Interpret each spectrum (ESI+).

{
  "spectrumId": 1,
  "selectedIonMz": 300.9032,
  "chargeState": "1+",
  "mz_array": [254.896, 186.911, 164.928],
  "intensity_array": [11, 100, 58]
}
Reads as inorganic or metal-containing ion. Retention time: 1.1 min.

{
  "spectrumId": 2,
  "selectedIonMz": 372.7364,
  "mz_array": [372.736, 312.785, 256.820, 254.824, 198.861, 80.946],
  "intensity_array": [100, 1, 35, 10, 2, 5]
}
Reads as inorganic or metal-containing ion. Retention time: 1.3 min.

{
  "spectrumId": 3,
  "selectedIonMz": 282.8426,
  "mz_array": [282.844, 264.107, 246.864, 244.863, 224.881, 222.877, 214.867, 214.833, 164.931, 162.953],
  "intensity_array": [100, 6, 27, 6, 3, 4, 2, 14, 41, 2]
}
Reads as inorganic or metal-containing ion. This scan alone may not settle the call. Retention time: 1.3 min.

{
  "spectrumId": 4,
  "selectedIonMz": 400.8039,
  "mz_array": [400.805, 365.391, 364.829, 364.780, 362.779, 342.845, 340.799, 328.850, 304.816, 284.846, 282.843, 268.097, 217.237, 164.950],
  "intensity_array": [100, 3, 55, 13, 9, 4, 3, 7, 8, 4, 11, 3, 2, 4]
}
Reads as inorganic or metal-containing ion. This scan alone may not settle the call. Retention time: 1.5 min.

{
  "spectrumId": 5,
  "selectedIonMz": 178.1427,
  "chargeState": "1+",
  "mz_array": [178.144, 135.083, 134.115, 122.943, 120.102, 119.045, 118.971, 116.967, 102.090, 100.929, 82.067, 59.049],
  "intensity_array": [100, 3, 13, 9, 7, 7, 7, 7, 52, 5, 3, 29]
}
Composition C8H20NO3+; not identified further. This scan alone may not settle the call. Retention time: 1.6 min.
Chance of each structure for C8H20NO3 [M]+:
41% bis(2-hydroxyethyl)-(3-hydroxypropyl)-methylazanium, C[N+](CCO)(CCO)CCCO
17% bis(2-hydroxyethyl)-(2-methoxyethyl)-methylazanium, COCC[N+](C)(CCO)CCO
42% not listed
Peak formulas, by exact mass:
m/z 178.144 C8H20NO3+ (precursor)
m/z 120.102 C5H14NO2+
m/z 102.090 C5H12NO+
m/z 82.067 C5H8N+
m/z 59.049 C3H7O+

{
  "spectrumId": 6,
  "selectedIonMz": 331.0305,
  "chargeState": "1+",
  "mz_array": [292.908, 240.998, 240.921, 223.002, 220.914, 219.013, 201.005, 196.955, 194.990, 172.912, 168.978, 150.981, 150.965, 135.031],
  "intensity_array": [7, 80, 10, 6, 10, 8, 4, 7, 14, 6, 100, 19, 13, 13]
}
Precursor loses C6H10O5 to 168.978, C6H12O6 to 150.965. Tentative formulas, best first: C9H13N2NaO8P+ (77% of fragment height). The first would be C9H13N2O8P as [M+Na]+. Retention time: 1.9 min.

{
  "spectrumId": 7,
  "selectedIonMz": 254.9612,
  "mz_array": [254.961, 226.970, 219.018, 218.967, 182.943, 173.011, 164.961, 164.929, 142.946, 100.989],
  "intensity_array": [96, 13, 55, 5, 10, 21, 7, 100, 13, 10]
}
Reads as inorganic or metal-containing ion. Retention time: 2.0 min.

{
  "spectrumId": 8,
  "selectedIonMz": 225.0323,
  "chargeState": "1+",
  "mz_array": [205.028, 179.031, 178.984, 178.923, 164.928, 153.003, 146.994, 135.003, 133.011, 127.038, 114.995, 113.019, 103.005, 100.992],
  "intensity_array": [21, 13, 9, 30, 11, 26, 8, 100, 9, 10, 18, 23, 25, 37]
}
Tentative formulas, best first: C7H8F3N2OS+ (67% of fragment height). The first would be C7H7F3N2OS as [M+H]+. Assuming C7H8F3N2OS+: peaks explained: 133.011 C5H6FOS+, 127.038 C4H6F3O+, 114.995 C3H3N2OS+. Retention time: 2.0 min.

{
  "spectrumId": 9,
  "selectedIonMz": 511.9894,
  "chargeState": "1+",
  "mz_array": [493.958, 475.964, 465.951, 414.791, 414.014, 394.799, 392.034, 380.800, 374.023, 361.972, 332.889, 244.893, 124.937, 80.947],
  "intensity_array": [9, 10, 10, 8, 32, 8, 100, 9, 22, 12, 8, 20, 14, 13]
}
Precursor loses 2 H2O to 475.964, H3PO4 to 414.014. Retention time: 2.1 min.

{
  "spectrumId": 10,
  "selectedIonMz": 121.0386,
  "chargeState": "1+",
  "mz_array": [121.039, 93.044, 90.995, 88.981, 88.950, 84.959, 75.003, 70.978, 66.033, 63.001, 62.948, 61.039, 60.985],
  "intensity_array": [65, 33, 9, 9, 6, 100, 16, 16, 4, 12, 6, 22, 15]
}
Composition C6H5N2O+; not identified further. This scan alone may not settle the call. Some main peaks are unassigned, so the spectrum may be mixed. Retention time: 2.6 min.

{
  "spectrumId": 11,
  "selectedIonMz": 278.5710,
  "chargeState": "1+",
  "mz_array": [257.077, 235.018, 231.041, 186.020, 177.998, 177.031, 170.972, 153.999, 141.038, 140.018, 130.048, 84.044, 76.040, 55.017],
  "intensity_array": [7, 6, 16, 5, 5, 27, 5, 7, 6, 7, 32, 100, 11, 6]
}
Unassigned. Retention time: 2.6 min.

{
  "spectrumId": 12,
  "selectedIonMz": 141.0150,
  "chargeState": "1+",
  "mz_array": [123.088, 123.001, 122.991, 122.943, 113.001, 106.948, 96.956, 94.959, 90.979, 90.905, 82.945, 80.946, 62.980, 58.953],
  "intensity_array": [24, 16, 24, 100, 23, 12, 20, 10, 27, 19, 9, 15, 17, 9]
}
Ion formula probably C4H6NaO4+. This ion alone may not settle the call. Some main peaks are unassigned, so the spectrum may be mixed. Retention time: 2.7 min.

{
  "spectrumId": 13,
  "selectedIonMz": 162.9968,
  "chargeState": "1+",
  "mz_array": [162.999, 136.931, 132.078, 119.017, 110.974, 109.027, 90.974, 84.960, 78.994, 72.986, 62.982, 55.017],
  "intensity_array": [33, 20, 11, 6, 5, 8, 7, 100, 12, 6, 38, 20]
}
Reads as inorganic or metal-containing ion. Retention time: 2.7 min.

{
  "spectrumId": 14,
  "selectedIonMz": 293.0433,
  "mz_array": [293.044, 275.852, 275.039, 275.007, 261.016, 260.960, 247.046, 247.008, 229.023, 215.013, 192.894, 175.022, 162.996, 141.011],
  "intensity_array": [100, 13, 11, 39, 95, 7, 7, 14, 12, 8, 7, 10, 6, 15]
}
Precursor loses CH4O to 261.016. Tentative formulas, best first: C13H13N2O2S2+ (61% of fragment height). Retention time: 2.8 min.

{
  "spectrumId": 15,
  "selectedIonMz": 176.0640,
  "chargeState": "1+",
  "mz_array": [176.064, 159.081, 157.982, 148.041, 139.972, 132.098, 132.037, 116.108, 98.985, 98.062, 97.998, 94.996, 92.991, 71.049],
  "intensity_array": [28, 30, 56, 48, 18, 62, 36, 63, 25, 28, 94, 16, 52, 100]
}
No annotation. Retention time: 2.8 min.

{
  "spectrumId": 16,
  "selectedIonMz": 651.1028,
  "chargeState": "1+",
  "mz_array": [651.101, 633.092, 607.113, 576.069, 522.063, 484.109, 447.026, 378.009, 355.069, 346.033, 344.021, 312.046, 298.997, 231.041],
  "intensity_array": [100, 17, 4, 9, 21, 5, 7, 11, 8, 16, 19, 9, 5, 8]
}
Precursor loses H2O to 633.092, CO2 to 607.113, C2H5NO2 to 576.069. Retention time: 2.9 min.

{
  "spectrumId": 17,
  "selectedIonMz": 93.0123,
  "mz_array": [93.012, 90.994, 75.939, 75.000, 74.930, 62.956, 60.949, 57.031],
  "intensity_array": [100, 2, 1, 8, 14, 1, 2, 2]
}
Reads as inorganic or metal-containing ion. Retention time: 3.2 min.

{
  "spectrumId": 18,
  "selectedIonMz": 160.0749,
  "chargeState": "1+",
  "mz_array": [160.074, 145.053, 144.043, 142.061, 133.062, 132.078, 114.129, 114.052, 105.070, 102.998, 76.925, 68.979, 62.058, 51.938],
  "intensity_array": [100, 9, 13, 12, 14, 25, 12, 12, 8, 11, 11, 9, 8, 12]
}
Ion formula probably C10H10NO+. Retention time: 3.4 min.

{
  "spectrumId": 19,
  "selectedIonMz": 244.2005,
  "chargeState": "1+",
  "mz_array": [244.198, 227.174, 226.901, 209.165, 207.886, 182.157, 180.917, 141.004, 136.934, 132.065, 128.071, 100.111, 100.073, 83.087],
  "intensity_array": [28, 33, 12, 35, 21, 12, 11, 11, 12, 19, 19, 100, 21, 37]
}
Likely formula C12H25N3O2 ([M+H]+, ion C12H26N3O2+). This scan alone may not settle the call. Retention time: 3.7 min.
Chance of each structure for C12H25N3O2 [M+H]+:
42% N'-(6-aminohexyl)hexanediamide, NCCCCCCNC(=O)CCCCC(N)=O
58% not listed
Peak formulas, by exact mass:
m/z 244.198 C12H26N3O2+ (precursor)
m/z 227.174 C12H23N2O2+
m/z 209.165 C12H21N2O+
m/z 128.071 C6H10NO2+
m/z 100.111 C6H14N+
m/z 83.087 C6H11+

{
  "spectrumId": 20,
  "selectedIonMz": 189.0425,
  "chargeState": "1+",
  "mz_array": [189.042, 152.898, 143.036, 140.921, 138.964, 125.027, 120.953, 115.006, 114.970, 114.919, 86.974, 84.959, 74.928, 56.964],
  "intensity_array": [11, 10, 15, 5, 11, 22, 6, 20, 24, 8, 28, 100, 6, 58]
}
Likely calcium adduct ion: CaC6H13O4+. Retention time: 3.7 min.

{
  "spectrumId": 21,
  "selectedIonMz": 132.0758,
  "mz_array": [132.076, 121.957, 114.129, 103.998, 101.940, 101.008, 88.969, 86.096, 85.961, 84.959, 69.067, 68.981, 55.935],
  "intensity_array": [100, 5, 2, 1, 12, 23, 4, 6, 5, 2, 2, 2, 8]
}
Unassigned. Retention time: 3.9 min.

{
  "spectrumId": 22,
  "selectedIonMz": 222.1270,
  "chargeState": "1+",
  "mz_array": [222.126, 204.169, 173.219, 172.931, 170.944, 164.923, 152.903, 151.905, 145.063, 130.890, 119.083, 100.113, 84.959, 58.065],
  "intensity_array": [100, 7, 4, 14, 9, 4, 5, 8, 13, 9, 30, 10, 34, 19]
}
Unassigned. Retention time: 4.0 min.

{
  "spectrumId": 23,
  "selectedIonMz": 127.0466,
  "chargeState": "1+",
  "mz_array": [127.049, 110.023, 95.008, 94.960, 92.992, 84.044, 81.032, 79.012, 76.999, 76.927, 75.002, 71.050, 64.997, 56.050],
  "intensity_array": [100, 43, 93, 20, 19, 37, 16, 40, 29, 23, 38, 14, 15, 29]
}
No confident match or formula. Retention time: 4.3 min.

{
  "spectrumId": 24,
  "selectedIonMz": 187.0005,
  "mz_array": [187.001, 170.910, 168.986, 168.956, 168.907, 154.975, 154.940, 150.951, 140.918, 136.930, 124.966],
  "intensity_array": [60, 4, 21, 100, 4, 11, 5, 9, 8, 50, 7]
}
Reads as inorganic or metal-containing ion. Retention time: 4.6 min.

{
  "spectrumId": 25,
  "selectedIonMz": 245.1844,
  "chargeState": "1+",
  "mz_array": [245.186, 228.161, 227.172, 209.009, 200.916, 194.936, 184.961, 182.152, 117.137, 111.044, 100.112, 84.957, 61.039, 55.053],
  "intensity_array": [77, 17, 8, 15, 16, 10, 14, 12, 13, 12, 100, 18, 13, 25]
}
Likely formula C12H24N2O3 ([M+H]+, ion C12H25N2O3+). This scan alone may not settle the call. Retention time: 4.7 min.
Peak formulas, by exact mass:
m/z 245.186 C12H25N2O3+ (precursor)
m/z 228.161 C12H22NO3+
m/z 182.152 C11H20NO+
m/z 117.137 C6H17N2+
m/z 111.044 C6H7O2+
m/z 100.112 C6H14N+
m/z 55.053 C4H7+

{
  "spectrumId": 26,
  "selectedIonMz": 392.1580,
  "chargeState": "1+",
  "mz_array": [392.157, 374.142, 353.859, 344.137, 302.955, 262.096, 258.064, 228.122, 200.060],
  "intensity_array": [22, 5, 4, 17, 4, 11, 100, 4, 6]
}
Not annotated. Retention time: 4.8 min.

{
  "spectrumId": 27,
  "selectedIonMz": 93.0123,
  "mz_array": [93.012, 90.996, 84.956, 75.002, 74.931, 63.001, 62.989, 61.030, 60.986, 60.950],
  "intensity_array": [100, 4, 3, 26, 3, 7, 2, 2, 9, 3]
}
Precursor loses H2O to 75.002, CH2O to 63.001, CH4O to 60.986. Retention time: 4.8 min.

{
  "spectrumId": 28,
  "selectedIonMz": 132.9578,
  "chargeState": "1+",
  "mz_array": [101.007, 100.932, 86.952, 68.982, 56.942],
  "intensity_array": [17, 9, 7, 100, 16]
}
Reads as inorganic or metal-containing ion. Retention time: 4.9 min.

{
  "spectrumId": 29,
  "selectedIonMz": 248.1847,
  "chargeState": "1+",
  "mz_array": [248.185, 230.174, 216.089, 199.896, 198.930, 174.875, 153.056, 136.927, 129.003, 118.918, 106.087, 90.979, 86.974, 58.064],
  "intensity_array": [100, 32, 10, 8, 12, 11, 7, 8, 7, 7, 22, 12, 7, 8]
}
Precursor loses H2O to 230.174. Retention time: 5.1 min.

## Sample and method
Source: Mus musculus
Mass spectrometer: 6545 Q-TOF LC/MS
Study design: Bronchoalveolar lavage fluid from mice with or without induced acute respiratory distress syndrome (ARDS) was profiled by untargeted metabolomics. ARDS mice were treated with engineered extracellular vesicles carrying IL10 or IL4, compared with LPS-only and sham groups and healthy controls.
Material: bronchoalveolar lavage fluid
Extract: chloroform-methanol-water (1:3:1)
Treatment: LPS-induced ARDS, no EV
Latitude and longitude as deposited: 40.00 N, 83.02 W
Health: ARDS model
Data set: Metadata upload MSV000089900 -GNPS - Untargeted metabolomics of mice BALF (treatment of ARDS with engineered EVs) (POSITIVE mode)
